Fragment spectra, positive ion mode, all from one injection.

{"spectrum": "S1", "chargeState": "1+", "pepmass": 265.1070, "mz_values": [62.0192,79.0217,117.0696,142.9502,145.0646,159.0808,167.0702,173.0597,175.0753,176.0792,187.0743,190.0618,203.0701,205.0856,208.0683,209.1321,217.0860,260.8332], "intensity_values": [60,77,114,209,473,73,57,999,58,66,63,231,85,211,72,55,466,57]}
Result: By mass alone: 145.0646 C10H9O+, 117.0696 C9H9+. Formula: undetermined. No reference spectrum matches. RT 3.0 min.

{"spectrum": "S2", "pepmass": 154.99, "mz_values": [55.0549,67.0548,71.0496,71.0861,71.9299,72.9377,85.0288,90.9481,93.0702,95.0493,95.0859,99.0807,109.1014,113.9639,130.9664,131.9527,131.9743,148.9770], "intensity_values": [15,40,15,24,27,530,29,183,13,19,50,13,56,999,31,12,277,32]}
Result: Reads as inorganic or metal-containing ion. Estimated probability 0.80. RT 3.0 min.

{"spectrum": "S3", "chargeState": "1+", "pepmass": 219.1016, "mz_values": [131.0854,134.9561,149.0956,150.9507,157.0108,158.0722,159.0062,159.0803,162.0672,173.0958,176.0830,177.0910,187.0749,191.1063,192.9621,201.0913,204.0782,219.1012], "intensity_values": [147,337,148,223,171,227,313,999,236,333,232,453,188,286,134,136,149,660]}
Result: By mass alone: 159.0803 C11H11O+, 131.0854 C10H11+. Formula: undetermined. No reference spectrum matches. RT 3.0 min.

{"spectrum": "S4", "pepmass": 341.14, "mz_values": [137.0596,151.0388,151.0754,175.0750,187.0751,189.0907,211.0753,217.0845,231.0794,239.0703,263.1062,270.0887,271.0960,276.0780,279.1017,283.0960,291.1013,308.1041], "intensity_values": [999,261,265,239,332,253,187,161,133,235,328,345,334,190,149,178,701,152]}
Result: By mass alone: 151.0388 C8H7O3+. Formula: undetermined. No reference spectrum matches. RT 3.0 min.

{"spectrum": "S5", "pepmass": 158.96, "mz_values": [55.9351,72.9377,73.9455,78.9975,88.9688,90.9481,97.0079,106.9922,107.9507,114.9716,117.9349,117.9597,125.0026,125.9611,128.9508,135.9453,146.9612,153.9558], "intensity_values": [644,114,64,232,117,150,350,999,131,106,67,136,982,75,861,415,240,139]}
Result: Reads as inorganic or metal-containing ion. Estimated probability 0.80. RT 3.0 min.

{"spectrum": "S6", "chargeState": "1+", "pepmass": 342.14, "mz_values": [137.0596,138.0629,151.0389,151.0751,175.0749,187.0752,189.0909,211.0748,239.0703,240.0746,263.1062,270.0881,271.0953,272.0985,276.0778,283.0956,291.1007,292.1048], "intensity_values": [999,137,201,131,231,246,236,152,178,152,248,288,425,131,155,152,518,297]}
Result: Formula: undetermined. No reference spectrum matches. RT 3.0 min.

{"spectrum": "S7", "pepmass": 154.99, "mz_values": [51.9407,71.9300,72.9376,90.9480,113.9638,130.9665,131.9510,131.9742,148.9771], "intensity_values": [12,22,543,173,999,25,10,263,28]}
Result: Reads as inorganic or metal-containing ion. Estimated probability 0.80. RT 3.0 min.

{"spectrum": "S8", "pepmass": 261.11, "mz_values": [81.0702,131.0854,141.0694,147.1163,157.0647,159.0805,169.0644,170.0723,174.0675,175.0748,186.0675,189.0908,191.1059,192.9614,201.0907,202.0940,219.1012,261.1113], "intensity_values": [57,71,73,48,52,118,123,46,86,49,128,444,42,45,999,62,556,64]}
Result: By mass alone: 131.0854 C10H11+, 81.0702 C6H9+. Formula: undetermined. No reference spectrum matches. RT 3.1 min.

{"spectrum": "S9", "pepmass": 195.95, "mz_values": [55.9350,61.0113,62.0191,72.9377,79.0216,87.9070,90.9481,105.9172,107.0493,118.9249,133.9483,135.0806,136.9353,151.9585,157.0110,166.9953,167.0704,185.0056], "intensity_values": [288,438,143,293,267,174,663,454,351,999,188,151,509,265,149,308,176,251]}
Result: Reads as inorganic or metal-containing ion. Estimated probability 0.80. RT 3.1 min.

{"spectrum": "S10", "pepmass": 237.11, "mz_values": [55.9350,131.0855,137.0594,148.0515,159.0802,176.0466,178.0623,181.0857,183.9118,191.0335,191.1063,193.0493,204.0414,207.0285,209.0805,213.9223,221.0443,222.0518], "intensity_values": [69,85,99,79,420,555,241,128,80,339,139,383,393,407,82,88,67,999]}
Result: By mass alone: 159.0802 C11H11O+. Formula: undetermined. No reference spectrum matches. RT 3.1 min.

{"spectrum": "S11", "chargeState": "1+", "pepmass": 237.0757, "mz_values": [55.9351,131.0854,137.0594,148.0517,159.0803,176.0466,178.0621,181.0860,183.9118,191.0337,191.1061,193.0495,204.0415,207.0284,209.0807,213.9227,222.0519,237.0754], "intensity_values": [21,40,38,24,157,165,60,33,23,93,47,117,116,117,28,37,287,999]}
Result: By mass alone: 159.0803 C11H11O+, 131.0854 C10H11+. Formula: undetermined. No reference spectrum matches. RT 3.1 min.

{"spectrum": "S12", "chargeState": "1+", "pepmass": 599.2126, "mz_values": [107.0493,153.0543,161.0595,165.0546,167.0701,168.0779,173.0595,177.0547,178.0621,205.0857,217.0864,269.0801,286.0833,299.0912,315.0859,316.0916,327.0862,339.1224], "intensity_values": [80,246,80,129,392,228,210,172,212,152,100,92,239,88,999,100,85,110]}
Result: By mass alone: 107.0493 C7H7O+. Formula: undetermined. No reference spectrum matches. RT 3.1 min.

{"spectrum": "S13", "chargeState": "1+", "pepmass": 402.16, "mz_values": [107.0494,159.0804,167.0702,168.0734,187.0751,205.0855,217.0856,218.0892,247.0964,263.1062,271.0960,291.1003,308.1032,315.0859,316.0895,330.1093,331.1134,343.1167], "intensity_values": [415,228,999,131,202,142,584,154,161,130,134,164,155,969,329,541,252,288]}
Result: Likely calcium adduct ion: CaC14H34O8S+. Estimated probability 0.70. RT 3.1 min.

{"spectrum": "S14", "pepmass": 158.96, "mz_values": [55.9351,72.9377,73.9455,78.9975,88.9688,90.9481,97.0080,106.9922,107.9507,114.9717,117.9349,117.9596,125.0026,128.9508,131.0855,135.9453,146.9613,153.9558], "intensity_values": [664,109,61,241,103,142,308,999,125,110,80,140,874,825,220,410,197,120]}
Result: Reads as inorganic or metal-containing ion. Estimated probability 0.80. RT 3.1 min.

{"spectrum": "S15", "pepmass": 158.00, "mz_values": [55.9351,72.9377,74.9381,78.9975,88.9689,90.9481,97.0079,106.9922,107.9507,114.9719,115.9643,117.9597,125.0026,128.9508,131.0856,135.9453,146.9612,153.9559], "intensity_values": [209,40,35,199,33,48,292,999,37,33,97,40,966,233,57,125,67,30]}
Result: Reads as inorganic or metal-containing ion. Estimated probability 0.80. RT 3.1 min.

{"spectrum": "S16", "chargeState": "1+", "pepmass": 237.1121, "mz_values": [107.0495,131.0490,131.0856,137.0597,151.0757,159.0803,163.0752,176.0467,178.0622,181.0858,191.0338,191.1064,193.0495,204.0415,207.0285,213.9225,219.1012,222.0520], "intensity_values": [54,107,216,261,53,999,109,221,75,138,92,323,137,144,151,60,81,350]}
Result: By mass alone: 159.0803 C11H11O+, 151.0757 C9H11O2+, 131.0856 C10H11+, 131.0490 C9H7O+, 107.0495 C7H7O+. Formula: undetermined. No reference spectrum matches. RT 3.1 min.

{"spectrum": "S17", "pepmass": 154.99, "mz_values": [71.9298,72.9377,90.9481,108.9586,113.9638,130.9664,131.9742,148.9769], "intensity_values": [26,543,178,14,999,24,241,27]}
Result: Reads as inorganic or metal-containing ion. Estimated probability 0.80. RT 3.1 min.

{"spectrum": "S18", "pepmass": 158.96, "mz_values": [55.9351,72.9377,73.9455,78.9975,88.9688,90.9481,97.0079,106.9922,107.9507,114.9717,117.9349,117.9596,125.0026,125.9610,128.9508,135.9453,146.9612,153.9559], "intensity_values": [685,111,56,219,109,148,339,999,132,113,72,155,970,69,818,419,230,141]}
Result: Reads as inorganic or metal-containing ion. Estimated probability 0.80. RT 3.1 min.

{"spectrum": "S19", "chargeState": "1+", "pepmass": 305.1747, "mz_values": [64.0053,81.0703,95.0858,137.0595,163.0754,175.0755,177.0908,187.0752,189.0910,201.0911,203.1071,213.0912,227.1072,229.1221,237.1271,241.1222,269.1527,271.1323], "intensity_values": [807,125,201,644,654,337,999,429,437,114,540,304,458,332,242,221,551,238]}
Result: By mass alone: 95.0858 C7H11+, 81.0703 C6H9+. Formula: undetermined. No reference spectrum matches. RT 3.1 min.

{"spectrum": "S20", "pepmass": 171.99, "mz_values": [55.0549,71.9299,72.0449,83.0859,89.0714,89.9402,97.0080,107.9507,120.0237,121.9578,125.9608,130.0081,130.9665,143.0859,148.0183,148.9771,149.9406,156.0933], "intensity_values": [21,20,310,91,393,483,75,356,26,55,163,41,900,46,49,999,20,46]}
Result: Reads as inorganic or metal-containing ion. Estimated probability 0.80. RT 3.2 min.

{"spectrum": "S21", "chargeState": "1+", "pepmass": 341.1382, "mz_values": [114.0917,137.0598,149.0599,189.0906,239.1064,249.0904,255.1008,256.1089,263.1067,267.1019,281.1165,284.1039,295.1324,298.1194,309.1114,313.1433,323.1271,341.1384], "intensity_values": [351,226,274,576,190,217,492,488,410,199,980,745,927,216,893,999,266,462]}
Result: By mass alone: 114.0917 C6H12NO+. Formula: undetermined. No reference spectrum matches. RT 3.2 min.

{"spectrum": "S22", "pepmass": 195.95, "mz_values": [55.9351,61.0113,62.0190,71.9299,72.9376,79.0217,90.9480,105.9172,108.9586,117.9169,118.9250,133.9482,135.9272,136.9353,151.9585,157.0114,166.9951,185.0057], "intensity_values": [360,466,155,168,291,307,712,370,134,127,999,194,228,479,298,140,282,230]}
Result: Reads as inorganic or metal-containing ion. Estimated probability 0.80. RT 3.2 min.

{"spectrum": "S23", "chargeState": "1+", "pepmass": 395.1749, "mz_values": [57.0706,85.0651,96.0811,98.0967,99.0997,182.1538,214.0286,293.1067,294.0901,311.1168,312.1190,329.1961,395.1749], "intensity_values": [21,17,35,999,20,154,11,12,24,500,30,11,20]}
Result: By mass alone: 98.0967 C6H12N+. Formula: undetermined. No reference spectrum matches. RT 3.2 min.

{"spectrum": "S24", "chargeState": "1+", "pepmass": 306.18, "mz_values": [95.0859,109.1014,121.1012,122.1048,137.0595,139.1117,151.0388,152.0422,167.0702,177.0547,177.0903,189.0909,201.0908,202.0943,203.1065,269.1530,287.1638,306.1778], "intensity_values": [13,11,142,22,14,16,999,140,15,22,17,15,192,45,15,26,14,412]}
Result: By mass alone: 151.0388 C8H7O3+, 121.1012 C9H13+. Formula: undetermined. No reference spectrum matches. RT 3.2 min.

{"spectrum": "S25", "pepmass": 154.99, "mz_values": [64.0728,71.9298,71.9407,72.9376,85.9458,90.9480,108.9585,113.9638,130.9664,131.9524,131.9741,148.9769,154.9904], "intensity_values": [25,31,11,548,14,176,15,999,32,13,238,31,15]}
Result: Reads as inorganic or metal-containing ion. Estimated probability 0.80. RT 3.2 min.

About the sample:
Organism or sample type: Euphorbiaceae
Mass spectrometer: Q-Exactive Plus
Study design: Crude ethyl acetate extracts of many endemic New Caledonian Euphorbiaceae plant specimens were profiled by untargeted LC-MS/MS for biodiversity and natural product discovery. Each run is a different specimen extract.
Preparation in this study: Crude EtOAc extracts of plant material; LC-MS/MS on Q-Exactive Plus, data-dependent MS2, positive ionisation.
Method: Q-Exactive Plus, ddMS2, positive mode
Setting: New Caledonia
Material: plant crude extract
Extract: ethyl acetate
Data set: New Caledonian Euphorbiaceae part2
